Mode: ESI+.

add_spectrum(title="S1", parent_mz=299.2581, mz=[169.122, 187.133, 151.111, 152.115, 188.137, 170.126, 165.095], int=[100, 59, 51, 11, 4, 4, 4], label=["C10H17O2+", "C10H19O3+", "", "", "", "", ""])
-> C18H35O3+; most likely C18H34O3 as [M+H]+. No structure assigned. Eluted at 5.8 min.
Candidates for C18H34O3 [M+H]+, with the chance of each: 0.14 octyl 10-oxodecanoate, CCCCCCCCOC(=O)CCCCCCCCC=O; 0.08 octyl 8-(oxiran-2-yl)octanoate, CCCCCCCCOC(=O)CCCCCCCC1CO1; 0.04 2-ethylhexyl 10-oxodecanoate, CCCCC(CC)COC(=O)CCCCCCCCC=O; 0.74 not listed

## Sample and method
Instrument: maXis
Method: LC-MS/MS, maXis Q-ToF, positive mode
Material: synthetic acyl ester mixture with fatty acid C19:2
Run type: standard
Study: Synthetic mixtures of acyl esters
Repository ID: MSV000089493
